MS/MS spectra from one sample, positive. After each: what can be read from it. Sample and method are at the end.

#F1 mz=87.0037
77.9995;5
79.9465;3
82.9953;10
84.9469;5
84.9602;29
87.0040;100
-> Reads as inorganic or metal-containing ion. Confidence 0.65. Retention time: 897 s.

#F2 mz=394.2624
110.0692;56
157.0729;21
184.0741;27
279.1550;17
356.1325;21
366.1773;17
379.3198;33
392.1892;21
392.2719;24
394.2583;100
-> Formula: undetermined. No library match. Retention time: 404 s.

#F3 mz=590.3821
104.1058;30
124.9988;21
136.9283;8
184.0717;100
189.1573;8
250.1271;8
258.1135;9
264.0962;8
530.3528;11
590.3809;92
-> Likely the lipid PC 22:2 (C30H56NO8P, [M+H]+). Confidence 0.75. Retention time: 474 s.
Annotated peaks: 104.1058 C5H14NO+ | 124.9988 C2H6O4P+ | 184.0717 C5H15NO4P+ | 590.3809 C30H57NO8P+ (precursor)

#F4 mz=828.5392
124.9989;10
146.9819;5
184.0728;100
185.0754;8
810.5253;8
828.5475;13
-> C44H79NO11P+; most likely C44H78NO11P as [M+H]+. No structure assigned. Class: Glycerophospholipids. Confidence 0.71. Retention time: 536 s.
Chance of each structure for C44H78NO11P [M+H]+: 0.22 CCCCCC=CCC1C(=CC2OC2CCCC(=O)OC(COC(=O)CCCCCCCCCCCCCCC)COP(=O)([O-])OCC[N+](C)(C)C)C(=O)CC1O | 0.03 CCCCCCC=CCCCCCCCC(=O)OCC(COP(=O)([O-])OCC[N+](C)(C)C)OC(=O)CCCC=CCC1C(=O)CC(O)C1C=CC(O)CCCCC | 0.75 none of these
Annotated peaks: 124.9989 C2H6O4P+ | 184.0728 C5H15NO4P+ | 810.5253 C44H77NO10P+ (loss of H2O)

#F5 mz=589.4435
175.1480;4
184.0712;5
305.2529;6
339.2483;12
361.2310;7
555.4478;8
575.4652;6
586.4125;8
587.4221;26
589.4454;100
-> Formula: undetermined. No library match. Retention time: 620 s.

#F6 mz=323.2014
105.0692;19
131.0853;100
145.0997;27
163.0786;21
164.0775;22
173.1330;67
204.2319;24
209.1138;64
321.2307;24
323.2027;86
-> By mass alone: 131.0853 C10H11+, 105.0692 C8H9+. Formula: undetermined. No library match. Retention time: 404 s.

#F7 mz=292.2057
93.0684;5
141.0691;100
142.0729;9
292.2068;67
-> By mass alone: 141.0691 C11H9+. Ranked ion formulas (unconfirmed): C21H26N+, score 0.90. If right, neutral C21H25N, [M+H]+. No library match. Retention time: 301 s.

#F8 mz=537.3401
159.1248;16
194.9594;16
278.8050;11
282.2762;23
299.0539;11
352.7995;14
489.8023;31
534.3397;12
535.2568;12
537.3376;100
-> Formula: undetermined. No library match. Retention time: 825 s.

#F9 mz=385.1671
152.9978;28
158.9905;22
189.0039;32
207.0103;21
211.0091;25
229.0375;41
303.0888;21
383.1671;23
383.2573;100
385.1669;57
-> Formula: undetermined. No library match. Retention time: 565 s.

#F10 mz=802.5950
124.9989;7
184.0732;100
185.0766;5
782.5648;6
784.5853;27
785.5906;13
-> Likely the lipid PC 36:2;O (C44H84NO9P, [M+H]+). Confidence 0.90. Retention time: 710 s.
Annotated peaks: 124.9989 C2H6O4P+ | 184.0732 C5H15NO4P+ | 784.5853 C44H83NO8P+ (loss of H2O)

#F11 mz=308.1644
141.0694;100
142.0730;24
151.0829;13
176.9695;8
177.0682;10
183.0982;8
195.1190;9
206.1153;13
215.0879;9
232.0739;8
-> Best ion formula, uncertain: C20H22NO2+. Class: Naphthalenes. Confidence 0.83. Retention time: 284 s.
Annotated peaks: 141.0694 C11H9+ (loss of C9H13NO2)

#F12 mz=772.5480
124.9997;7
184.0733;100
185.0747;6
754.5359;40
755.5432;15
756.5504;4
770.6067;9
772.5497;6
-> Tentatively the lipid PC 34:3;O (C42H78NO9P, [M+H]+). This spectrum alone may not be enough to confirm it. Confidence 0.54. Retention time: 621 s.
Annotated peaks: 124.9997 C2H6O4P+ | 184.0733 C5H15NO4P+ | 754.5359 C42H77NO8P+ (loss of H2O) | 755.5432 C42H78NO8P+• | 772.5497 C42H79NO9P+ (precursor)

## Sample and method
Organism or sample type: Homo sapiens
Mass spectrometer: maXis 4G
Preparation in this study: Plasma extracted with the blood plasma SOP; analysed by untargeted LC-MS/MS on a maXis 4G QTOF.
Clinical group: liver cirrhosis
Material: blood plasma
Project: Nobel twin study blood plasma
